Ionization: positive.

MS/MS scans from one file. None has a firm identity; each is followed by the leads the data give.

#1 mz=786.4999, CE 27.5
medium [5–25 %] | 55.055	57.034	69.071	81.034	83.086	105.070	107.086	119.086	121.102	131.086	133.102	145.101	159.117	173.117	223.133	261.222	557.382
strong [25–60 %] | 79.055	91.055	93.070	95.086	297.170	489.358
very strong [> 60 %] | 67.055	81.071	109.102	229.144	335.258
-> Best ion formula, uncertain: C41H72NO13+. (p = 0.56).
Assigned peaks: 55.055: C4H7+ | 57.034: C3H5O+ | 67.055: C5H7+ | 69.071: C5H9+ | 79.055: C6H7+ | 81.034: C5H5O+ | 81.071: C6H9+ | 83.086: C6H11+ | 91.055: C7H7+ | 93.070: C7H9+ | 95.086: C7H11+ | 105.070: C8H9+ | 107.086: C8H11+ | 109.102: C8H13+ | 119.086: C9H11+ | 121.102: C9H13+ | 131.086: C10H11+ | 133.102: C10H13+ | 145.101: C11H13+ | 159.117: C12H15+ | 173.117: C9H17O3+ | 223.133: C13H19O3+ | 229.144: C12H21O4+ | 261.222: C18H29O+ | 297.170: C16H25O5+ | 335.258: C21H35O3+ | 489.358: C30H49O5+

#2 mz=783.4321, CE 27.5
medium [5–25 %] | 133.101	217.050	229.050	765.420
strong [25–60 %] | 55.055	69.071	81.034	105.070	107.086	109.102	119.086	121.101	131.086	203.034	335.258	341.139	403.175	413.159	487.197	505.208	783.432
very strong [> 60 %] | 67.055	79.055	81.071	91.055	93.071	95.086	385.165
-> Fragments with one fitting formula: 133.101 C10H13+, 131.086 C10H11+, 121.101 C9H13+, 119.086 C9H11+, 109.102 C8H13+, 107.086 C8H11+, 105.070 C8H9+, 95.086 C7H11+, 93.071 C7H9+, 91.055 C7H7+, 81.071 C6H9+, 81.034 C5H5O+, 79.055 C6H7+. Often a marker: 91.055 (benzyl or tropylium); isomers are possible. No formula scored well. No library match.

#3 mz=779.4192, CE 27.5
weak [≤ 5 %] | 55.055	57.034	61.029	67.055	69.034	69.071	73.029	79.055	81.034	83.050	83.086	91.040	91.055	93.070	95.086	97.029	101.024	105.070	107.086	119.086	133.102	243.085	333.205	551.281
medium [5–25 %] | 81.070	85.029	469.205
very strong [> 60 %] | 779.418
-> Fragments with one fitting formula: 133.102 C10H13+, 119.086 C9H11+, 107.086 C8H11+, 105.070 C8H9+, 101.024 C4H5O3+, 97.029 C5H5O2+, 95.086 C7H11+, 93.070 C7H9+, 91.055 C7H7+, 91.040 C3H7O3+, 85.029 C4H5O2+, 83.086 C6H11+, 83.050 C5H7O+, 81.070 C6H9+, 81.034 C5H5O+, 73.029 C3H5O2+, 67.055 C5H7+. Often a marker: 91.055 (benzyl or tropylium); isomers are possible. No formula scored well. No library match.
